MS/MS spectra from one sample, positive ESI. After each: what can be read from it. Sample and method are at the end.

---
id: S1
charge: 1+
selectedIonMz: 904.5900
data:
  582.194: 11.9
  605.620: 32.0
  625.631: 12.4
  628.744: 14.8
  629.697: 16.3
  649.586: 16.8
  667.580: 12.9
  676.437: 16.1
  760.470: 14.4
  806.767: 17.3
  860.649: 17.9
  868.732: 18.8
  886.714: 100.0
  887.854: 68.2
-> Ion formula probably C47H87NO13P+. Some main peaks are unassigned, so the spectrum may be mixed. Observed at 27.8 min.

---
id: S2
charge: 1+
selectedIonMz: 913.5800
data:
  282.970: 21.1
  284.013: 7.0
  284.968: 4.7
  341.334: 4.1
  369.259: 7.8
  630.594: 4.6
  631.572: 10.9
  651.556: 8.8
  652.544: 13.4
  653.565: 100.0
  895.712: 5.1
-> Ion C47H87NaO13P+, likely [M+Na]+ of C47H87O13P; structure open. This scan alone may not settle the call. (p = 0.76). Observed at 27.7 min.
Peak formulas, by exact mass: 651.556 C40H75O6+ | 369.259 C19H38NaO5+

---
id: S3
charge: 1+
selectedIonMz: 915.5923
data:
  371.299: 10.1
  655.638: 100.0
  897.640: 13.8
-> Likely the lipid PI 40:4 (C49H87O13P, [M+H]+). This scan alone may not settle the call. (p = 0.71). Observed at 28.1 min.
Peak formulas, by exact mass: 655.638 C45H83O2+

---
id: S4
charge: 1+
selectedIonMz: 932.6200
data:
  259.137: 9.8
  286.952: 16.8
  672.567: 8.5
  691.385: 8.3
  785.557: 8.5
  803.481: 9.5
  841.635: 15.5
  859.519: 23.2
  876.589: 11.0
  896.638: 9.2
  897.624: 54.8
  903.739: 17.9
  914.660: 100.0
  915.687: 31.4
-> Ion formula probably C49H91NO13P+. This scan alone may not settle the call. Observed at 28.1 min.

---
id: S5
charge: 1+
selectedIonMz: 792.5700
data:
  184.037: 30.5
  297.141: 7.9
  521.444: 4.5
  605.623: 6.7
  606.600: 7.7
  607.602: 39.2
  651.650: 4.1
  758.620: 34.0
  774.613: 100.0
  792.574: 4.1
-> Ion formula probably C42H83NO10P+. Some main peaks are unassigned, so the spectrum may be mixed. Observed at 28.0 min.

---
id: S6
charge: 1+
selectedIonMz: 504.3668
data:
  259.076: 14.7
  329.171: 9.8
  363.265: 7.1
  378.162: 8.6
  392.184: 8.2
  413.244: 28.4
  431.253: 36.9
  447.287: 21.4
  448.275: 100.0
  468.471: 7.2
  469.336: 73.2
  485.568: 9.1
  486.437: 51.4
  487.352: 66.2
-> Ion formula probably C30H50NO5+. Some main peaks are unassigned, so the spectrum may be mixed. Observed at 28.1 min.

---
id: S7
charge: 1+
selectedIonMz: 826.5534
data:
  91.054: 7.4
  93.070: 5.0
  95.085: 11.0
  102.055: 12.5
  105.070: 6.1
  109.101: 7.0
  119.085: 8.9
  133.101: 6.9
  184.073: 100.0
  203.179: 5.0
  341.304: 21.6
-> Ion C45H81NO10P+, likely [M+H]+ of C45H80NO10P; structure open. This scan alone may not settle the call. (p = 0.77). Observed at 27.7 min.
Peak formulas, by exact mass: 341.304 C21H41O3+ | 203.179 C15H23+ | 184.073 C5H15NO4P+ | 133.101 C10H13+ | 119.085 C9H11+ | 109.101 C8H13+ | 105.070 C8H9+ | 102.055 C4H8NO2+ | 95.085 C7H11+ | 93.070 C7H9+ | 91.054 C7H7+
Candidates for C45H80NO10P [M+H]+, with the chance of each: CCCCCC=CCC=CCC=CCC=CCCCC(=O)OC(COC(=O)CCCCCCCCCCCCCCCCC)COP(=O)(O)OCCNCC(=O)O 18% | not listed 82%

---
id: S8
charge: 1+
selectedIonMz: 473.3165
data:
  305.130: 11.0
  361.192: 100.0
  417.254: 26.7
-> Ion C29H46O3P+, likely [M+H]+ of C29H45O3P; structure open. (p = 0.70). Observed at 27.6 min.
Peak formulas, by exact mass: 417.254 C25H38O3P+ (C4H8 lost) | 361.192 C21H30O3P+ (C8H16 lost) | 305.130 C17H22O3P+ (C12H24 lost)
Candidates for C29H45O3P [M+H]+, with the chance of each: CC(C)(C)c1ccc(OP(C)(=O)Oc2ccc(C(C)(C)C)cc2C(C)(C)C)c(C(C)(C)C)c1 30% | bis(2,4-ditert-butylphenyl) methyl phosphite, COP(Oc1ccc(C(C)(C)C)cc1C(C)(C)C)Oc1ccc(C(C)(C)C)cc1C(C)(C)C 11% | Cc1cc(C(C)(C)C)c(OP(O)Oc2ccc(C(C)(C)C)cc2C(C)(C)C)c(C(C)(C)C)c1 4% | Cc1cc(C(C)(C)C)cc(C(C)(C)C)c1OP(O)Oc1ccc(C(C)(C)C)cc1C(C)(C)C 3% | not listed 52%

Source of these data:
Sample origin: Homo sapiens
Instrument: LTQ Orbitrap Velos
Preparation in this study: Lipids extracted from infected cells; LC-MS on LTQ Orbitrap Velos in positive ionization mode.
Time: 48 h post-infection
Treatment: mock infection
Strain: 2B4
Dose: MOI 5
Method: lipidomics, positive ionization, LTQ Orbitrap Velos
Material: cells
Title: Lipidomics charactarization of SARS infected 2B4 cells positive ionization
